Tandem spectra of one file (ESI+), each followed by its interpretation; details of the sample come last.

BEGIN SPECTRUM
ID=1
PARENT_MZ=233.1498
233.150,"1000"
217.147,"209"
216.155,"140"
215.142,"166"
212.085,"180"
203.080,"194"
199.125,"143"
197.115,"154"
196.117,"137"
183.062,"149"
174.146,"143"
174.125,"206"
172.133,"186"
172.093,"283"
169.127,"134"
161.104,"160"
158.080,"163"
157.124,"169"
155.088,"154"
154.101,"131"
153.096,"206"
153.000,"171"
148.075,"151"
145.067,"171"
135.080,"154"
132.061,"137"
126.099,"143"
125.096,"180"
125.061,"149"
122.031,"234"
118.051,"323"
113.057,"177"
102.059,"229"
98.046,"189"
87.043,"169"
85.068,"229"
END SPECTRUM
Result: C10H21N2O4+; most likely C10H20N2O4 as [M+H]+. No structure assigned. RT 2.5 min.

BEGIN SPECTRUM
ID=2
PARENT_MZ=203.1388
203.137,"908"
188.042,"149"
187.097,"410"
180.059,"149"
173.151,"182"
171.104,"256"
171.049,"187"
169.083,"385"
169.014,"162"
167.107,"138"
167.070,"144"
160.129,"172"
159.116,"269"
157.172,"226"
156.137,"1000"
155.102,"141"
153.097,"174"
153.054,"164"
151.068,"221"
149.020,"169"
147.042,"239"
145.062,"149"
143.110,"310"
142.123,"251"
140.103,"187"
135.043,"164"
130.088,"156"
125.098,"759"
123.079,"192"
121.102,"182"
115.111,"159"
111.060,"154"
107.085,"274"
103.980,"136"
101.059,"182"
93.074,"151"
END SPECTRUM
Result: Low-mass fragments fit 107.085 C8H11+. RT 2.5 min.

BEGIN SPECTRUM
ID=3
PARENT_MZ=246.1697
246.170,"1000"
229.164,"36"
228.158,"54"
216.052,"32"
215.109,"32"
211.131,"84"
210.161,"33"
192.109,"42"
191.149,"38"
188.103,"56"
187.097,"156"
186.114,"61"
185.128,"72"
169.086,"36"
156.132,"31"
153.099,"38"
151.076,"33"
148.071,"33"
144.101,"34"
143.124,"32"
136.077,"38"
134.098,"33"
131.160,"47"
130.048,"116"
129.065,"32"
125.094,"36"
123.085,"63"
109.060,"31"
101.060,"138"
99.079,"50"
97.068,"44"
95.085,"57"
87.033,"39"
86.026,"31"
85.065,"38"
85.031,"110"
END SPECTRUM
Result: Best ion formula, uncertain: C12H24NO4+. RT 2.5 min.

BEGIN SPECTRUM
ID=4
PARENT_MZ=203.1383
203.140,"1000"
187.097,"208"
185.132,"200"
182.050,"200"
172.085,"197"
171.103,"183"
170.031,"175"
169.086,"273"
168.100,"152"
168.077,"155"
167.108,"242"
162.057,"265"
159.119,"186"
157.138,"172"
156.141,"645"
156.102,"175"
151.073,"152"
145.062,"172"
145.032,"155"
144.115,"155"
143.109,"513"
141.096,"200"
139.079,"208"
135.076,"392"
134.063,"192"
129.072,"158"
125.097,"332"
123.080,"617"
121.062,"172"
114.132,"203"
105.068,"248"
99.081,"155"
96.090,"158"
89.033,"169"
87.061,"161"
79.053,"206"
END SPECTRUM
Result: Best ion formula, uncertain: C9H19N2O3+. A better scan would help confirm this. RT 2.5 min.

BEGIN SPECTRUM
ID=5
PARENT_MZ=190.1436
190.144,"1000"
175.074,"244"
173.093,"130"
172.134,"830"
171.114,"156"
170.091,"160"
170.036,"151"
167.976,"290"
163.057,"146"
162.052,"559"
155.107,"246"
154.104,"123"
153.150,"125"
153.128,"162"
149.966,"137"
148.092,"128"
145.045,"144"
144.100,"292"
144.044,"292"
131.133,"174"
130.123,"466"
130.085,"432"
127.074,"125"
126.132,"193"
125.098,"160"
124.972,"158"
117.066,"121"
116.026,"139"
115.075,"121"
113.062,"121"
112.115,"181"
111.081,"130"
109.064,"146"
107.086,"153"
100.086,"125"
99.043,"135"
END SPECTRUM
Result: C9H20NO3+; most likely C9H19NO3 as [M+H]+. No structure assigned. RT 2.6 min.

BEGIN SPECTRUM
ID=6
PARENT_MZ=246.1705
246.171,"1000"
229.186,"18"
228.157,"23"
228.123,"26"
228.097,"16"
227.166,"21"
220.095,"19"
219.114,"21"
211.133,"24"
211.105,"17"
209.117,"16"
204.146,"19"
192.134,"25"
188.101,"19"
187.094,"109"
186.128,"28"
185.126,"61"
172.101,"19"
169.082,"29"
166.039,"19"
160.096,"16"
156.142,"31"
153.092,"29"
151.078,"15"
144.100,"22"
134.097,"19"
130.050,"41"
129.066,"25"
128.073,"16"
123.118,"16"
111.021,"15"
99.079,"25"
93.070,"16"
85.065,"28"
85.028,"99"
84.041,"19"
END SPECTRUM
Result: Best ion formula, uncertain: C12H24NO4+. RT 2.6 min.

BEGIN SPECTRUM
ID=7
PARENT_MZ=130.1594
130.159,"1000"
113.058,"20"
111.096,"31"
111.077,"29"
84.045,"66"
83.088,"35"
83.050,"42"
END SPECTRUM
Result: Best ion formula, uncertain: C8H20N+. RT 2.6 min.

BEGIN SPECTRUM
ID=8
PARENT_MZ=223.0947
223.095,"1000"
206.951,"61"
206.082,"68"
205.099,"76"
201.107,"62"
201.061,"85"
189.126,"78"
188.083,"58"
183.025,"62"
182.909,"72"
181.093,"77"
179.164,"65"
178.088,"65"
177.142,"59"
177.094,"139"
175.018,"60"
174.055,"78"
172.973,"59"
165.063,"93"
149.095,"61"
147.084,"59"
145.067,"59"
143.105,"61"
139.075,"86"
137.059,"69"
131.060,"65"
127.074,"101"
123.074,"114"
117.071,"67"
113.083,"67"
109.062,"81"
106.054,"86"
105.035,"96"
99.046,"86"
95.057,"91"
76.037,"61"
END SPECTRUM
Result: Best ion formula, uncertain: C10H16NaO4+. A better scan would help confirm this. RT 2.6 min.

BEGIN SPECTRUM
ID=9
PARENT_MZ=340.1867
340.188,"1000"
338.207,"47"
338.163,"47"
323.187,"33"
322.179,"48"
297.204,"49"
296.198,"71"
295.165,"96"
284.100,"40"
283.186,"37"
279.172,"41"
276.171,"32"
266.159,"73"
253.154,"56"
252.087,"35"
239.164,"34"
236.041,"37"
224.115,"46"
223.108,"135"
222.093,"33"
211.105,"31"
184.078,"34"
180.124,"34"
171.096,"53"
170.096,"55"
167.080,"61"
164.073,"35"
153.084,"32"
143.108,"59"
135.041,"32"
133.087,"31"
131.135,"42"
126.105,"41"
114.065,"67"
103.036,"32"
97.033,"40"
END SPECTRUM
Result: Precursor loses CH3NO to 295.165, CH2O2 + H2O to 276.171. Low-mass fragments fit 143.108 C8H15O2+, 114.065 C4H8N3O+. RT 2.6 min.

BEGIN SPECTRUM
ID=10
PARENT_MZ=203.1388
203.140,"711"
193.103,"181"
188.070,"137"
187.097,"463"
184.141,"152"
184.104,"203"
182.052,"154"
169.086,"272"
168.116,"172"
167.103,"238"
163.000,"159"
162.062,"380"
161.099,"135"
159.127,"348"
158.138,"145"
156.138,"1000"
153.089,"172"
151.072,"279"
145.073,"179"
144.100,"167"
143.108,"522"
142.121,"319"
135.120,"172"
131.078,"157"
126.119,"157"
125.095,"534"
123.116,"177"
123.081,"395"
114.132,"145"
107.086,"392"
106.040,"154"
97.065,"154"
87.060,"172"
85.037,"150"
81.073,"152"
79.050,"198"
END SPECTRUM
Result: Best ion formula, uncertain: C9H19N2O3+. A better scan would help confirm this. RT 2.6 min.

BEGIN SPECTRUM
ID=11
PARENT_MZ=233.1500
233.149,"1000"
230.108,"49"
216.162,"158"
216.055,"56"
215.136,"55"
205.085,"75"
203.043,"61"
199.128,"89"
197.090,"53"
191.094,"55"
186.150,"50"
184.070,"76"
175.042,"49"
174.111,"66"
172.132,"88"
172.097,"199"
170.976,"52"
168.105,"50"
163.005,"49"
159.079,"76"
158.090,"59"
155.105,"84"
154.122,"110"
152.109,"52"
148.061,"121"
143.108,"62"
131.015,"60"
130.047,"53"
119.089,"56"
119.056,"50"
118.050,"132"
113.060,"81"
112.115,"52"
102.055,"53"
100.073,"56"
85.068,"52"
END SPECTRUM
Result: Low-mass fragments fit 143.108 C8H15O2+, 118.050 C4H8NO3+, 102.055 C4H8NO2+. RT 2.6 min.

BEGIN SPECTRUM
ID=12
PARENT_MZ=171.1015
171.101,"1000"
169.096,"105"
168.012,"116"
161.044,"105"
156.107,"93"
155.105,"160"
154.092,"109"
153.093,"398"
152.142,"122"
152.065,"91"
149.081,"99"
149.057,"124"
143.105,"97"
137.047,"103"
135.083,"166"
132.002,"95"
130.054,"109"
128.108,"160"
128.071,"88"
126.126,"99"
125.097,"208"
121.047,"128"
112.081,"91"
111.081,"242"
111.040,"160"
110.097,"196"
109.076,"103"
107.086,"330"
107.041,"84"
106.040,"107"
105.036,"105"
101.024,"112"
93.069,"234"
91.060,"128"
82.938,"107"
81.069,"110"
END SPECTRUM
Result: C9H15O3+; most likely C9H14O3 as [M+H]+. No structure assigned. RT 2.6 min.

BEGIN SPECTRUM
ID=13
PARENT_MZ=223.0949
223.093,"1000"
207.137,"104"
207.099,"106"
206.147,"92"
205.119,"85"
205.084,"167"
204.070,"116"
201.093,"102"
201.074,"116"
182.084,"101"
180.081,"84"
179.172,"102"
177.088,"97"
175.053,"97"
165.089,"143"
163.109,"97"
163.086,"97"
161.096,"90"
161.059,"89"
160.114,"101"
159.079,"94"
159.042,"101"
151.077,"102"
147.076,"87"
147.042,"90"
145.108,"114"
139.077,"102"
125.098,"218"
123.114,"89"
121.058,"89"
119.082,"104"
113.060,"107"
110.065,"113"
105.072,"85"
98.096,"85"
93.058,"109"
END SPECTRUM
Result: Best ion formula, uncertain: C10H16NaO4+. A better scan would help confirm this. RT 2.6 min.

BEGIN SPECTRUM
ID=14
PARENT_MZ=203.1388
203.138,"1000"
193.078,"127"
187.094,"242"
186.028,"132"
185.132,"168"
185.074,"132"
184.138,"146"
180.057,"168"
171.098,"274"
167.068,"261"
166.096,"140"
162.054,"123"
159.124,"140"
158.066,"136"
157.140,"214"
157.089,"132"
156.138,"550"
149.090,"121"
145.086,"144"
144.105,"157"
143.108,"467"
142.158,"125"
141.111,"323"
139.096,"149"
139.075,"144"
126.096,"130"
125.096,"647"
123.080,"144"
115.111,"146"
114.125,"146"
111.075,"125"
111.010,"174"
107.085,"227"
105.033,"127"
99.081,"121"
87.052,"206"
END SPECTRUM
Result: Best ion formula, uncertain: C9H19N2O3+. RT 2.6 min.

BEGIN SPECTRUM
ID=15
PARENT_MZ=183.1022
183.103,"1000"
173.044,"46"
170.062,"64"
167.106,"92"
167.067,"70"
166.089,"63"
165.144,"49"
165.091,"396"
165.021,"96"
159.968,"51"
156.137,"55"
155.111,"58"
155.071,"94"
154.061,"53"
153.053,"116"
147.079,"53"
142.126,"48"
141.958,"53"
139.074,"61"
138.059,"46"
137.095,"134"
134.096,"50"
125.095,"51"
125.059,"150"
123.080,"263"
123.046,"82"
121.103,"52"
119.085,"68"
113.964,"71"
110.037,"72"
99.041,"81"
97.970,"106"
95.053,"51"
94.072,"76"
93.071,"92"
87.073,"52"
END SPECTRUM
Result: Ion formula C10H15O3+; adduct and structure open. RT 2.6 min.

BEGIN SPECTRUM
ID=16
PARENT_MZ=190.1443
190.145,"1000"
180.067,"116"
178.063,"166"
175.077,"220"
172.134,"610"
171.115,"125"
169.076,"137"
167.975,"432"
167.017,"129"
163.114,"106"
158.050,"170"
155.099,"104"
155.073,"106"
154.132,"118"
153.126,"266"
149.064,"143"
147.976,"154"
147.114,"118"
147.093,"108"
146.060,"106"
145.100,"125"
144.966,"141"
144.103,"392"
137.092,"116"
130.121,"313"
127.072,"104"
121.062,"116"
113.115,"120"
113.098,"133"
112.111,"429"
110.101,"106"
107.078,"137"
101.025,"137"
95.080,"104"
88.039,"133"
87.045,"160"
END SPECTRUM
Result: C9H20NO3+; most likely C9H19NO3 as [M+H]+. No structure assigned. RT 2.6 min.

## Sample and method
Listed for the study as a whole: Homo sapiens, environmental samples
Instrument: maXis
Study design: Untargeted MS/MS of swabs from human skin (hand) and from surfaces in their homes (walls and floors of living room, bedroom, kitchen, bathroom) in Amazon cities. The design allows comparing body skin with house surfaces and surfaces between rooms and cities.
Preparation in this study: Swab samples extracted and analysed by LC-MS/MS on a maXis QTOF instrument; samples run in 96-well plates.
Material: house floor surface
Dataset: Amazon skin and environmental samples
